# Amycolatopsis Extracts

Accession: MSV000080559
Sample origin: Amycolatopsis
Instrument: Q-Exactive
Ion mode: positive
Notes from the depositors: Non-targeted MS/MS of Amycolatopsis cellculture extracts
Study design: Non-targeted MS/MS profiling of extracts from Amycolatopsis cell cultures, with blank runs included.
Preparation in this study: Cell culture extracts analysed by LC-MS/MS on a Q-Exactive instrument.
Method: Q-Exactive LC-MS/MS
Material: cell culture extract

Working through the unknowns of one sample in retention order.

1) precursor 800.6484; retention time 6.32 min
* 85.1014 [100] = C6H13+
* 117.0910 [40] = C6H13O2+
* 257.2476 [33] = C16H33O2+
* 199.2056 [20] = C13H27O+
* 447.3471 [12]
* 99.1168 [12] = C7H15+
* 322.2526 [12] = C23H32N+
* 407.3355 [11] = C22H47O6+
* 141.1639 [10] = C10H21+
* 101.0961 [9] = C6H13O+
* 115.0756 [7] = C6H11O2+
* 394.3469 [7] = C28H44N+
* 83.0857 [6] = C6H11+
* 175.1338 [5] = C9H19O3+
Assignment: C42H90NO12+; most likely C42H86O12 as [M+NH4]+. No structure assigned. A better scan would help confirm this. (p = 0.79).
Possible structures for C42H86O12 [M+NH4]+ (probability): CCCCCCCCCCCCCCOCC(C)OCC(C)OCC(C)OCC(C)OCC(C)OCC(C)OCCOCCOCCOCCOCCO (18%); not listed (82%)

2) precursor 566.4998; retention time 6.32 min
* 85.1014 [100] = C6H13+
* 117.0911 [50] = C6H13O2+
* 299.2940 [25] = C19H39O2+
* 183.2110 [20] = C13H27+
* 99.1169 [17] = C7H15+
* 241.2530 [16] = C16H33O+
* 447.3477 [15]
* 113.1326 [14] = C8H17+
* 175.1330 [12] = C9H19O3+
* 97.1013 [11] = C7H13+
* 127.1482 [10] = C9H19+
* 83.0859 [9] = C6H11+
* 101.0961 [9] = C6H13O+
* 111.1168 [9] = C8H15+
Assignment: C31H68NO7+; most likely C31H64O7 as [M+NH4]+. No structure assigned. (p = 0.88)

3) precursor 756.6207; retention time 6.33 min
* 394.3471 [100] = C28H44N+
* 85.1013 [82] = C6H13+
* 117.0910 [31] = C6H13O2+
* 257.2474 [30] = C16H33O2+
* 199.2057 [16] = C13H27O+
* 447.3468 [8]
* 99.1169 [8] = C7H15+
* 363.3029 [7] = C27H39+
* 101.0962 [7] = C6H13O+
* 175.1330 [7] = C9H19O3+
* 141.1638 [6] = C10H21+
Assignment: Best ion formula, uncertain: C40H86NO11+. The call may need more than this one scan. (p = 0.54)

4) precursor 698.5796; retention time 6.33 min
* 85.1014 [100] = C6H13+
* 89.0598 [36]
* 210.1855 [30] = C13H24NO+
* 313.3093 [28] = C20H41O2+
* 117.0911 [27] = C6H13O2+
* 255.2684 [23] = C17H35O+
* 133.0861 [20]
* 99.1168 [15] = C7H15+
* 177.1122 [13]
* 447.3462 [13]
* 97.1013 [12] = C7H13+
* 127.1481 [11] = C9H19+
* 491.4579 [10]
* 227.2125 [9]
Assignment: Best ion formula, uncertain: C37H80NO10+. (p = 0.74)

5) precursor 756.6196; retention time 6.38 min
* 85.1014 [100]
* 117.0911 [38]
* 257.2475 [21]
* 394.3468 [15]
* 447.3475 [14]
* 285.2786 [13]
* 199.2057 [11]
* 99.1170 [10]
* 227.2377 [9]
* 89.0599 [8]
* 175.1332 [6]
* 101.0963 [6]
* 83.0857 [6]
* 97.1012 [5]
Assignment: Fragments with one fitting formula: 99.1170 C7H15+, 89.0599 C4H9O2+, 85.1014 C6H13+, 83.0857 C6H11+.

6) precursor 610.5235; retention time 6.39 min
* 85.1014 [100] = C6H13+
* 89.0599 [35]
* 133.0862 [28]
* 117.0910 [27] = C6H13O2+
* 97.1012 [14] = C7H13+
* 447.3470 [14]
* 99.1169 [13] = C7H15+
* 211.2425 [11] = C15H31+
* 111.1170 [11] = C8H15+
* 269.2842 [9] = C18H37O+
* 327.3276 [8] = C21H43O2+
* 83.0857 [8] = C6H11+
* 103.0754 [7] = C5H11O2+
* 113.1326 [7] = C8H17+
Assignment: C33H72NO8+; most likely C33H68O8 as [M+NH4]+. No structure assigned. A better scan would help confirm this. (p = 0.86).
Possible structures for C33H68O8 [M+NH4]+ (probability): CCCCCCCCCCCCOCC(C)OCC(C)OCC(C)OCC(C)OCC(C)OCC(C)OCC(C)O (in silico) (16%); not listed (84%)

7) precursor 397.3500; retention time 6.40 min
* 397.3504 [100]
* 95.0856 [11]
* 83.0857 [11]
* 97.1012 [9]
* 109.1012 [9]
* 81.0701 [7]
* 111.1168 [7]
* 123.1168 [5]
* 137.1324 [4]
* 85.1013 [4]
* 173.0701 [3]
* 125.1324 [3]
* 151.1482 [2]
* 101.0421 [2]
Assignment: Fragments with one fitting formula: 151.1482 C11H19+, 137.1324 C10H17+, 125.1324 C9H17+, 123.1168 C9H15+, 111.1168 C8H15+, 109.1012 C8H13+, 97.1012 C7H13+, 95.0856 C7H11+, 85.1013 C6H13+, 83.0857 C6H11+, 81.0701 C6H9+. Tentative formulas, best first: C25H49OS+, score 0.34.

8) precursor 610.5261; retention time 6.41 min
* 85.1013 [100] = C6H13+
* 89.0598 [54]
* 133.0859 [36]
* 117.0910 [25] = C6H13O2+
* 97.1013 [20] = C7H13+
* 447.3464 [18]
* 283.2996 [17] = C19H39O+
* 341.3419 [16]
* 99.1169 [16] = C7H15+
* 177.1124 [14]
* 111.1169 [12] = C8H15+
* 83.0857 [7] = C6H11+
* 225.2588 [6] = C16H33+
* 195.1231 [5] = C8H19O5+
Assignment: C33H72NO8+; most likely C33H68O8 as [M+NH4]+. No structure assigned. A better scan would help confirm this. (p = 0.88).
Possible structures for C33H68O8 [M+NH4]+ (probability): CCCCCCCCCCCCOCC(C)OCC(C)OCC(C)OCC(C)OCC(C)OCC(C)OCC(C)O (in silico) (16%); not listed (84%)

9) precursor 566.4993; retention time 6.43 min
* 85.1013 [100] = C6H13+
* 117.0911 [37] = C6H13O2+
* 89.0599 [33]
* 133.0858 [19]
* 99.1170 [17] = C7H15+
* 447.3477 [13]
* 97.1016 [13] = C7H13+
* 113.1326 [11] = C8H17+
* 549.4723 [11] = C31H65O7+ loss of NH3
* 341.3414 [10]
* 111.1169 [10] = C8H15+
* 283.2984 [9] = C19H39O+
* 83.0857 [9] = C6H11+
* 183.2109 [8] = C13H27+
Assignment: C31H68NO7+; most likely C31H64O7 as [M+NH4]+. No structure assigned. (p = 0.86)

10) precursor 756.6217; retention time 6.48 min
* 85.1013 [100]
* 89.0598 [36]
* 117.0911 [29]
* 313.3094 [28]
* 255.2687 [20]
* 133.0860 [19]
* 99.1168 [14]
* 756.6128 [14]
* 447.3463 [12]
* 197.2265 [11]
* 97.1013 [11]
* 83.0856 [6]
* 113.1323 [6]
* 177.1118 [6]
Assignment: Fragments with one fitting formula: 113.1323 C8H17+, 99.1168 C7H15+, 97.1013 C7H13+, 89.0598 C4H9O2+, 85.1013 C6H13+, 83.0856 C6H11+.

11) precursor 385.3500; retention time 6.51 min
* 385.3500 [100] = precursor
* 97.1012 [12] = C7H13+
* 83.0857 [11] = C6H11+
* 85.1013 [5] = C6H13+
* 111.1169 [5] = C8H15+
* 87.0265 [4] = C4H7S+
* 95.0855 [3] = C7H11+
* 81.0702 [3] = C6H9+
* 109.1012 [2] = C8H13+
* 77.0057 [2] = C2H5OS+
* 101.0418 [2] = C5H9S+
* 105.0369 [1] = C4H9OS+
* 119.0525 [1] = C5H11OS+
* 91.0211 [1] = C3H7OS+
Assignment: Best ion formula, uncertain: C24H49OS+. (p = 0.73)

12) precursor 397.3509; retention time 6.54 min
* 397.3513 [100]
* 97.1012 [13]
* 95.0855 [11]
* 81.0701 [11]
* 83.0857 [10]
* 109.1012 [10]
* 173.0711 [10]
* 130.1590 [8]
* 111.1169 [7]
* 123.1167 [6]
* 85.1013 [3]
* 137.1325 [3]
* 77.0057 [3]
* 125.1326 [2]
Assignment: Fragments with one fitting formula: 137.1325 C10H17+, 130.1590 C8H20N+, 125.1326 C9H17+, 123.1167 C9H15+, 111.1169 C8H15+, 109.1012 C8H13+, 97.1012 C7H13+, 95.0855 C7H11+, 85.1013 C6H13+, 83.0857 C6H11+, 81.0701 C6H9+.

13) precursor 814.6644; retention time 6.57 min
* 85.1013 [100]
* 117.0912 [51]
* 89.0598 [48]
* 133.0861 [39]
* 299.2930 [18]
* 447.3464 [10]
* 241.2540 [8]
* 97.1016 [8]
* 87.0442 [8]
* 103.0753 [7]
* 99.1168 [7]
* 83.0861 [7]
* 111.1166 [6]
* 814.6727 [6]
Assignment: Fragments with one fitting formula: 111.1166 C8H15+, 99.1168 C7H15+, 97.1016 C7H13+, 89.0598 C4H9O2+, 87.0442 C4H7O2+, 85.1013 C6H13+, 83.0861 C6H11+.

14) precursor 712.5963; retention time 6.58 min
* 85.1013 [100] = C6H13+
* 89.0598 [55]
* 133.0863 [40]
* 117.0911 [34] = C6H13O2+
* 341.3418 [24] = C22H45O2+
* 439.3788 [13]
* 712.5938 [13] = precursor
* 177.1118 [12]
* 447.3445 [12]
* 83.0857 [11] = C6H11+
* 225.2575 [11] = C16H33+
* 95.0855 [10] = C7H11+
* 283.3007 [9] = C19H39O+
* 99.1170 [8] = C7H15+
Assignment: Best ion formula, uncertain: C38H82NO10+. (p = 0.65)

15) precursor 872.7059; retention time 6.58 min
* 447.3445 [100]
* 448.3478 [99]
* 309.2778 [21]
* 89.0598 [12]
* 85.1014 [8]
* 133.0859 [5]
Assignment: Fragments with one fitting formula: 89.0598 C4H9O2+, 85.1014 C6H13+.

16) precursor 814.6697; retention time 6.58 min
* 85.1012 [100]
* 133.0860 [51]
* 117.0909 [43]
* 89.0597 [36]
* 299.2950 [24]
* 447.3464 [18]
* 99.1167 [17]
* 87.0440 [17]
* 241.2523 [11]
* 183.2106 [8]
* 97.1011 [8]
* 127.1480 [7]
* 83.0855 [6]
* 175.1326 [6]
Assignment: Fragments with one fitting formula: 127.1480 C9H19+, 99.1167 C7H15+, 97.1011 C7H13+, 89.0597 C4H9O2+, 87.0440 C4H7O2+, 85.1012 C6H13+, 83.0855 C6H11+.

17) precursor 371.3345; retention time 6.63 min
* 371.3343 [100] = precursor
* 83.0857 [10] = C6H11+
* 97.1012 [10] = C7H13+
* 77.0059 [5] = C2H5OS+
* 111.1167 [5] = C8H15+
* 87.0263 [4] = C4H7S+
* 85.1013 [4] = C6H13+
* 95.0854 [4] = C7H11+
* 81.0701 [3] = C6H9+
* 91.0210 [3] = C3H7OS+
* 101.0420 [2] = C5H9S+
* 109.1012 [2] = C8H13+
* 353.3235 [1] = C23H45S+ loss of H2O
* 119.0525 [1] = C5H11OS+
Assignment: Best ion formula, uncertain: C23H47OS+. (p = 0.59)

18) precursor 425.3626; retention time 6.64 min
* 155.0703 [100] = C8H11O3+
* 81.0701 [49] = C6H9+
* 85.1013 [29] = C6H13+ (piece *CCCC(C)C)
* 127.0754 [22] = C7H11O2+
* 109.0649 [21] = C7H9O+
* 173.0811 [5] = C8H13O4+
Assignment: Likely DINCH, CC(C)CCCCCCOC(=O)C1CCCCC1C(=O)OCCCCCCC(C)C (C26H48O4, [M+H]+). Likely class: Fatty Acyls. (p = 0.82).
Possible structures for C26H48O4 [M+H]+ (probability): DINCH, CC(C)CCCCCCOC(=O)C1CCCCC1C(=O)OCCCCCCC(C)C (82%); dinonyl cyclohexane-1,2-dicarboxylate, CCCCCCCCCOC(=O)C1CCCCC1C(=O)OCCCCCCCCC (4%); not listed (14%)

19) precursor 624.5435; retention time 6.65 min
* 89.0597 [100]
* 133.0859 [72]
* 85.1013 [49] = C6H13+
* 177.1123 [17]
* 117.0910 [16] = C6H13O2+
* 607.5159 [14] = C34H71O8+ loss of NH3
* 239.1482 [11] = C10H23O6+
* 97.1013 [10] = C7H13+
* 447.3490 [10]
* 327.2005 [10] = C14H31O8+
* 111.1168 [8] = C8H15+
* 83.0858 [8] = C6H11+
* 87.0443 [8] = C4H7O2+
* 113.1326 [8] = C8H17+
Assignment: Best ion formula, uncertain: C34H74NO8+. (p = 0.68).
Possible structures for C34H70O8 [M+NH4]+ (probability): CCCCCCCCCCOCCOCCOCCOCCOCCOCCOCCOCCCCCCCCCC (30%); CC(C)CCCC(C)CCCC(C)CCCC(C)CCOCCOCCOCCOCCOCCOCCOCCO (6%); CCCCCCCCCCCCCCCCCCCCOCCOCCOCCOCCOCCOCCOCCO (in silico) (6%); not listed (58%)

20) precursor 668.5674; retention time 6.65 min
* 89.0598 [100]
* 133.0859 [55]
* 85.1014 [47] = C6H13+
* 177.1123 [22]
* 245.2272 [20] = C18H29+
* 97.1011 [20] = C7H13+
* 263.2371 [15] = C18H31O+
* 81.0700 [15] = C6H9+
* 83.0859 [15] = C6H11+
* 111.1167 [14] = C8H15+
* 281.2477 [14] = C18H33O2+
* 109.1012 [11] = C8H13+
* 299.2581 [10] = C18H35O3+
* 651.5410 [9] = C36H75O9+ loss of NH3
Assignment: C36H78NO9+; most likely C36H74O9 as [M+NH4]+. No structure assigned. (p = 0.75).
Possible structures for C36H74O9 [M+NH4]+ (probability): CCCCCCCCCCOCCOCCOCCOCCOCCOCCOCCOCCOCCCCCCCCCC (20%); CCCCCCCCCCCCOCCOCCOCCOCCOCCOCCOCCOCCOCCCCCCCC (11%); CCCCCCCCCCCCCCCOCCOCCOCCOCCOCCOCCOCCOCCOCCCCC (4%); not listed (65%)

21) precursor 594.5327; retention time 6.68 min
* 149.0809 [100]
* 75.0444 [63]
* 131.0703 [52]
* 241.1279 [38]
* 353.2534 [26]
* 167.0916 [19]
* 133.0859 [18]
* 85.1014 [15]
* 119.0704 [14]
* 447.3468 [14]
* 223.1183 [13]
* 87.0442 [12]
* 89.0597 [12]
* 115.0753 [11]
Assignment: Fragments with one fitting formula: 119.0704 C5H11O3+, 89.0597 C4H9O2+, 87.0442 C4H7O2+, 85.1014 C6H13+, 75.0444 C3H7O2+.

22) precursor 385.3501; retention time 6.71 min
* 385.3503 [100] = precursor
* 83.0858 [11] = C6H11+
* 97.1013 [11] = C7H13+
* 87.0264 [5] = C4H7S+
* 111.1169 [5] = C8H15+
* 95.0856 [4] = C7H11+
* 85.1014 [4] = C6H13+
* 81.0700 [4] = C6H9+
* 367.3393 [3] = C24H47S+ loss of H2O
* 109.1015 [3] = C8H13+
* 77.0058 [2] = C2H5OS+
* 125.1325 [2] = C9H17+
* 105.0368 [2] = C4H9OS+
* 115.0577 [2] = C6H11S+
Assignment: Best ion formula, uncertain: C24H49OS+. (p = 0.73)

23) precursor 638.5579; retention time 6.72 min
* 85.1013 [100] = C6H13+
* 117.0910 [39] = C6H13O2+
* 313.3098 [31] = C20H41O2+
* 255.2683 [24] = C17H35O+
* 97.1012 [17] = C7H13+
* 602.4836 [16]
* 197.2268 [13] = C14H29+
* 447.3480 [13]
* 99.1169 [12] = C7H15+
* 83.0857 [12] = C6H11+
* 111.1166 [10] = C8H15+
* 101.0962 [10] = C6H13O+
* 115.0752 [9] = C6H11O2+
* 175.1329 [8] = C9H19O3+
Assignment: C35H76NO8+; most likely C35H72O8 as [M+NH4]+. No structure assigned. (p = 0.82).
Possible structures for C35H72O8 [M+NH4]+ (probability): CCCCCCCCCCCCCCOCC(C)OCC(C)OCC(C)OCC(C)OCC(C)OCC(C)OCC(C)O (in silico) (18%); not listed (82%)

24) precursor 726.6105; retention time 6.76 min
* 85.1014 [100] = C6H13+
* 117.0910 [29] = C6H13O2+
* 89.0596 [29]
* 341.3412 [19] = C22H45O2+
* 133.0858 [18]
* 283.2993 [17] = C19H39O+
* 225.2579 [7] = C16H33+
* 97.1012 [7] = C7H13+
* 447.3480 [7]
* 99.1168 [6] = C7H15+
* 566.0927 [5]
* 211.2407 [5]
* 141.1637 [5] = C10H21+
* 496.2550 [5]
Assignment: C39H84NO10+; most likely C39H80O10 as [M+NH4]+. No structure assigned. A better scan would help confirm this. (p = 0.81)

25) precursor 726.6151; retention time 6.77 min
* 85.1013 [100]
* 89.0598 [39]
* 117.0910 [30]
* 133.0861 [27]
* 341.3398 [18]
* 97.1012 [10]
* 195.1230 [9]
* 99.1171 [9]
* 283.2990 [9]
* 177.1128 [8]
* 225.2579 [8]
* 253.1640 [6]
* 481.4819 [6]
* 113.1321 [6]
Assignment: Fragments with one fitting formula: 113.1321 C8H17+, 99.1171 C7H15+, 97.1012 C7H13+, 89.0598 C4H9O2+, 85.1013 C6H13+.

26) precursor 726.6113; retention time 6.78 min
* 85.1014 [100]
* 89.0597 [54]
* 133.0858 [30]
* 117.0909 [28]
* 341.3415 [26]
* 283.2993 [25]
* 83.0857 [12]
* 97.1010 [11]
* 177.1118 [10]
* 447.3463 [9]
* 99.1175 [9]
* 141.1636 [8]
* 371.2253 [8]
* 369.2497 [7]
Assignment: Fragments with one fitting formula: 141.1636 C10H21+, 99.1175 C7H15+, 97.1010 C7H13+, 89.0597 C4H9O2+, 85.1014 C6H13+, 83.0857 C6H11+.

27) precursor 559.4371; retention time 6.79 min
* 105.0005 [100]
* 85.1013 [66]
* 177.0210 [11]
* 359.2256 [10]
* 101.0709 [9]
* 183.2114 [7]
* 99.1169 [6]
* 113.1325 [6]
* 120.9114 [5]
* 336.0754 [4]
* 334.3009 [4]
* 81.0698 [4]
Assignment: Fragments with one fitting formula: 113.1325 C8H17+, 101.0709 C4H9N2O+, 99.1169 C7H15+, 85.1013 C6H13+.

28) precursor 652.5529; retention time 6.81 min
* 617.5139 [100] = C39H69O5+ loss of H2O + NH3
* 561.4515 [84]
* 309.1690 [28] = C17H25O5+
* 253.1067 [11] = C13H17O5+
* 477.3926 [10] = C30H53O4+ loss of C9H21NO2
* 207.1020 [9] = C12H15O3+
* 505.3883 [8]
* 165.0909 [4] = C10H13O2+
* 365.2325 [4]
Assignment: C39H74NO6+; most likely C39H70O6 as [M+NH4]+. No structure assigned. (p = 0.77)

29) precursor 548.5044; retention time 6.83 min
* 107.0492 [100] = C7H7O+
* 149.0598 [69] = C9H9O2+
* 167.0705 [23] = C9H11O3+
* 419.3520 [15] = C27H47O3+ loss of C8H19N
* 163.1121 [8] = C11H15O+
* 171.1380 [5] = C10H19O2+
Assignment: [M+NH4]+ of C35H62O3; a weak lead is Irganox 1076, CCCCCCCCCCCCCCCCCCOC(=O)CCc1cc(C(C)(C)C)c(O)c(C(C)(C)C)c1 or something close to it. (p = 0.67).
Possible structures for C35H62O3 [M+NH4]+ (probability): Irganox 1076, CCCCCCCCCCCCCCCCCCOC(=O)CCc1cc(C(C)(C)C)c(O)c(C(C)(C)C)c1 (67%); not listed (33%)
